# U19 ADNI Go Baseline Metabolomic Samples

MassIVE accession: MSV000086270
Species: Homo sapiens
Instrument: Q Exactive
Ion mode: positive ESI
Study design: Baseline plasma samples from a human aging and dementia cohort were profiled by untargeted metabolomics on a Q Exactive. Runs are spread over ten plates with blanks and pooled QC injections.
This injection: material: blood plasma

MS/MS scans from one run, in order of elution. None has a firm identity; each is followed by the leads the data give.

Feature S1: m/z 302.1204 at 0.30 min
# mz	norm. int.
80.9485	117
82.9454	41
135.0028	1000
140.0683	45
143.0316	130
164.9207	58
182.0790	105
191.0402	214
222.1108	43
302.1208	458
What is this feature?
The ion is C11H21NNaO7+. Another ion of the same compound would help confirm this. Much of the strong signal is not assigned to this ion.

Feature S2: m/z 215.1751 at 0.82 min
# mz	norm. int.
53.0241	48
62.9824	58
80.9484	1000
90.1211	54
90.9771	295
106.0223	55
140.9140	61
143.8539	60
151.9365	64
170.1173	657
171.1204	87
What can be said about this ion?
Best ion formula, uncertain: C11H23N2O2+. Much of the strong signal is not assigned to this ion.

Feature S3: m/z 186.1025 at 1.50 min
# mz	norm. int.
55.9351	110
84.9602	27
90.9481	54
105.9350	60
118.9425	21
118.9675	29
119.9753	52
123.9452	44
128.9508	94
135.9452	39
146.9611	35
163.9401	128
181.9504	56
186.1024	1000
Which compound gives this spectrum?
Formula: undetermined. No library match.

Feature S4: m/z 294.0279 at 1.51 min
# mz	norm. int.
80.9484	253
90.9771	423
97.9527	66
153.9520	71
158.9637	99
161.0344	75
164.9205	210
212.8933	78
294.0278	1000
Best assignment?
Reads as inorganic or metal-containing ion. (p = 0.65)

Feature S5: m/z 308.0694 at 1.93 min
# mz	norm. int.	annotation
80.9483	101
84.0449	152	C4H6NO+
94.0533	131	C5H6N2+•
95.0608	104	C5H7N2+
129.0655	173	C5H9N2O2+
130.0499	1000	C5H8NO3+
136.0757	194	C8H10NO+
147.0764	161
173.0295	292	C10H7NS+•
191.0403	309	C10H9NOS+•
214.0165	198	C8H8NO4S+ (C5H6N2 lost)
265.1177	243
291.0714	108
308.0694	367	precursor
What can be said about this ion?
Likely formula C13H13N3O4S ([M+H]+, ion C13H14N3O4S+). A better scan would help confirm this. (p = 0.92).
Structure candidates for C13H13N3O4S [M+H]+, most likely first: O=C(CO)Nc1ccc(S(=O)(=O)Nc2ccccn2)cc1 (in silico): 20%; none of these: 80%

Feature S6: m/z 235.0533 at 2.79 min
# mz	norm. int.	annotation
53.0393	43	C4H5+
67.0423	32
73.0654	46
77.0390	35	C6H5+ phenyl
90.9770	53
94.0529	376	C5H6N2+•
95.0495	201	C6H7O+
95.0563	28
98.9192	27
141.0003	347	C6H5O2S+ (*S(=O)(=O)c1ccccc1)
155.1066	26
169.0759	176	C11H9N2+ (H2O2S lost)
172.9772	32
235.0532	1000	precursor
Annotation?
[M+H]+ of C11H10N2O2S, probably N-pyridin-2-ylbenzenesulfonamide, O=S(=O)(Nc1ccccn1)c1ccccc1. (p = 0.73).
Structure candidates for C11H10N2O2S [M+H]+, most likely first: N-pyridin-2-ylbenzenesulfonamide, O=S(=O)(Nc1ccccn1)c1ccccc1: 73%; 1-(benzenesulfonyl)-3-methylidenepyrrol-2-imine, C=C1C=CN(S(=O)(=O)c2ccccc2)C1=N: 4%; none of these: 23%

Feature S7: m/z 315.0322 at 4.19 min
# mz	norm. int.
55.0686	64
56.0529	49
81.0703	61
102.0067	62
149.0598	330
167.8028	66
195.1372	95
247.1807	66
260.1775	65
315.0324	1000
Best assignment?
Low-mass fragments fit 81.0703 C6H9+. Tentative formulas, best first: C16H11O5S+ 0.09. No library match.
